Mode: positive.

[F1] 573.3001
57.0704 = 18 C4H9+
59.0497 = 12 C3H7O+
71.0859 = 16 C5H11+
89.0598 = 10 C4H9O2+
95.0857 = 13 C7H11+
109.1013 = 14 C8H13+
155.0105 = 28 C3H8O5P+
227.1279 = 10 C12H19O4+
313.2731 = 100 C19H37O3+
314.2766 = 20
ID: Likely the lipid LPI 16:0 (C25H49O12P, [M+H]+). Retention 4.0 min.

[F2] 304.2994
58.0657 = 18 C3H8N+
91.0543 = 51 C7H7+
92.0576 = 3
212.2375 = 27 C14H30N+
213.2409 = 4
304.2995 = 100 precursor
ID: Tentatively Benzododecinium, CCCCCCCCCCCC[N+](C)(C)Cc1ccccc1 or a related isomer (C21H38N, [M]+). Likely class: Benzene and substituted derivatives. Retention 4.0 min.
Candidates for C21H38N [M]+, with the chance of each: Benzododecinium, CCCCCCCCCCCC[N+](C)(C)Cc1ccccc1 0.55 | something else 0.45

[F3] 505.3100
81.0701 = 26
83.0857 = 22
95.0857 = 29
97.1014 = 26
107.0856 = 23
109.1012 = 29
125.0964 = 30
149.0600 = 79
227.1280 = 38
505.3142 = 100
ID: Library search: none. No confident formula. By mass alone: 109.1012 C8H13+, 107.0856 C8H11+, 97.1014 C7H13+, 95.0857 C7H11+, 83.0857 C6H11+, 81.0701 C6H9+. Retention 4.1 min.

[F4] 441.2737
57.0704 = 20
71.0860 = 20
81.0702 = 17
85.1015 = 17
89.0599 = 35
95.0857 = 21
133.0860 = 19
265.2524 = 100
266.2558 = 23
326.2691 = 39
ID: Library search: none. Tentative formulas, best first: C21H37N4O6+ (score 0.13, explains 91%). By mass alone: 95.0857 C7H11+, 89.0599 C4H9O2+, 85.1015 C6H13+, 81.0702 C6H9+, 71.0860 C5H11+, 57.0704 C4H9+. Possible markers: 89.0599 (polyethylene glycol unit). Retention 4.1 min.

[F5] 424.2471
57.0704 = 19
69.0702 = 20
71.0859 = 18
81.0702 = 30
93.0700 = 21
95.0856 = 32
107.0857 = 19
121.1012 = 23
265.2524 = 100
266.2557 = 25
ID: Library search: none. Tentative formulas, best first: C19H39NO7P+ (score 0.47, explains 95%). By mass alone: 121.1012 C9H13+, 107.0857 C8H11+, 95.0856 C7H11+, 93.0700 C7H9+, 81.0702 C6H9+, 71.0859 C5H11+, 69.0702 C5H9+, 57.0704 C4H9+. Retention 4.1 min.

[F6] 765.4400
81.0702 = 26 C6H9+
87.0442 = 35 C4H7O2+
89.0598 = 100 C4H9O2+
95.0858 = 27 C7H11+
107.0856 = 26 C8H11+
109.1011 = 27 C8H13+
125.0963 = 40 C8H13O+
133.0858 = 67 C6H13O3+
189.1123 = 26 C9H17O4+
227.1282 = 25 C12H19O4+
ID: C39H66NaO13+; most likely C39H66O13 as [M+Na]+. No structure assigned. A better scan would help confirm this. Retention 4.1 min.

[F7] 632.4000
81.0701 = 21 C6H9+
87.0444 = 27 C4H7O2+
89.0599 = 100 C4H9O2+
97.1014 = 26 C7H13+
107.0857 = 22 C8H11+
118.0864 = 31 C5H12NO2+
125.0961 = 30 C8H13O+
133.0859 = 42 C6H13O3+
189.1120 = 21 C9H17O4+
227.1281 = 46 C12H19O4+
ID: Best ion formula, uncertain: C32H58NO11+. Retention 4.1 min.

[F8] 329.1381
105.0336 = 11 C7H5O+
119.0492 = 37 C8H7O+
128.1070 = 4
149.0598 = 74 C9H9O2+
150.0632 = 8
156.1384 = 4
163.0754 = 100 C10H11O2+
164.0788 = 11
169.1224 = 8
295.2263 = 4
ID: [M+H]+ of C19H20O5; best candidate, uncertain: 2-(2-benzoyloxyethoxy)ethyl 4-methylbenzoate, Cc1ccc(C(=O)OCCOCCOC(=O)c2ccccc2)cc1. Retention 4.1 min.
Candidates for C19H20O5 [M+H]+, with the chance of each: 2-(2-benzoyloxyethoxy)ethyl 4-methylbenzoate, Cc1ccc(C(=O)OCCOCCOC(=O)c2ccccc2)cc1 0.61 | something else 0.39

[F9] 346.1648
105.0335 = 5 C7H5O+
119.0492 = 24 C8H7O+
149.0598 = 74 C9H9O2+
150.0632 = 7
163.0754 = 100 C10H11O2+
164.0788 = 11
ID: Tentatively 2-(2-benzoyloxyethoxy)ethyl 4-methylbenzoate, Cc1ccc(C(=O)OCCOCCOC(=O)c2ccccc2)cc1 or a related isomer (C19H20O5, [M+NH4]+). Likely class: Benzene and substituted derivatives. Retention 4.1 min.
Candidates for C19H20O5 [M+NH4]+, with the chance of each: 2-(2-benzoyloxyethoxy)ethyl 4-methylbenzoate, Cc1ccc(C(=O)OCCOCCOC(=O)c2ccccc2)cc1 0.39 | Cc1cccc(C(=O)OCCOCCOC(=O)c2ccccc2)c1 (in silico) 0.04 | something else 0.57

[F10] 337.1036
57.0704 = 2 C4H9+
67.0546 = 2 C5H7+
71.0858 = 2 C5H11+
81.0702 = 3 C6H9+
93.0700 = 3 C7H9+
95.0858 = 3 C7H11+
109.1009 = 2 C8H13+
301.2159 = 2
319.2280 = 4
337.1046 = 100 precursor
ID: C18H18NaO5+; most likely C18H18O5 as [M+Na]+. No structure assigned. Retention 4.1 min.

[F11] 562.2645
57.0704 = 12 C4H9+
89.0598 = 29 C4H9O2+
105.0337 = 12 C7H5O+
125.0963 = 8 C8H13O+
133.0859 = 11 C6H13O3+
149.0599 = 100 C9H9O2+
150.0635 = 10
193.0861 = 22 C11H13O3+
227.1279 = 11 C12H19O4+
492.4053 = 12
ID: Best ion formula, uncertain: C29H40NO10+. Retention 4.1 min.

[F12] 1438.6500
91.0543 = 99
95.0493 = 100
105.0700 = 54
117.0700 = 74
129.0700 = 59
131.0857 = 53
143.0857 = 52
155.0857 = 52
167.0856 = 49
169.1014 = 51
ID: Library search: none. No confident formula. By mass alone: 169.1014 C13H13+, 155.0857 C12H11+, 143.0857 C11H11+, 131.0857 C10H11+, 129.0700 C10H9+, 117.0700 C9H9+, 105.0700 C8H9+, 91.0543 C7H7+. Possible markers: 91.0543 (benzyl or tropylium). Retention 4.1 min.

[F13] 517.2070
86.0966 = 6
89.0599 = 4
104.1071 = 33
105.0337 = 17 C7H5O+
113.0599 = 4
146.9820 = 5
149.0600 = 100 C9H9O2+
150.0633 = 8
193.0861 = 11 C11H13O3+
459.2487 = 12
ID: Best ion formula, uncertain: C27H33O10+. Retention 4.1 min.
Candidates for C27H32O10 [M+H]+, with the chance of each: O=C(CCCC(=O)OCCOCCOC(=O)c1ccccc1)OCCOCCOC(=O)c1ccccc1 (in silico) 0.11 | something else 0.89

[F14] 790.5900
57.0340 = 9 C3H5O+
59.0497 = 100 C3H7O+
89.0598 = 5 C4H9O2+ (piece *COC(C)CO)
115.0755 = 7 C6H11O2+
117.0911 = 36 C6H13O2+
133.0861 = 3
175.1332 = 13 C9H19O3+
184.0735 = 9
227.1285 = 3
233.1744 = 4 C12H25O4+
ID: [M+NH4]+ of C39H80O14, probably CC(O)COC(C)COC(C)COC(C)COC(C)COC(C)COC(C)COC(C)COC(C)COC(C)COC(C)COC(C)COC(C)CO. Likely class: Organooxygen compounds. Retention 4.1 min.
Candidates for C39H80O14 [M+NH4]+, with the chance of each: CC(O)COC(C)COC(C)COC(C)COC(C)COC(C)COC(C)COC(C)COC(C)COC(C)COC(C)COC(C)COC(C)CO 0.76 | something else 0.24

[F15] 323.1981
109.0050 = 3
136.9999 = 100 C3H6O4P+
138.0034 = 4
155.0105 = 15 C3H8O5P+
193.0626 = 5 C7H14O4P+
211.0732 = 22 C7H16O5P+
267.1354 = 7 C11H24O5P+
323.1974 = 3 precursor
ID: [M+H]+ of C15H31O5P, probably butyl 3-dibutoxyphosphorylpropanoate, CCCCOC(=O)CCP(=O)(OCCCC)OCCCC. Likely class: Organic phosphonic acids and derivatives. Retention 4.1 min.
Candidates for C15H31O5P [M+H]+, with the chance of each: butyl 3-dibutoxyphosphorylpropanoate, CCCCOC(=O)CCP(=O)(OCCCC)OCCCC 0.73 | something else 0.27

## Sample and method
Organism or sample type: Homo sapiens
Instrument: Q Exactive
Time: day 6
Extract: ethanol-water (9:1)
Material: feces
Method: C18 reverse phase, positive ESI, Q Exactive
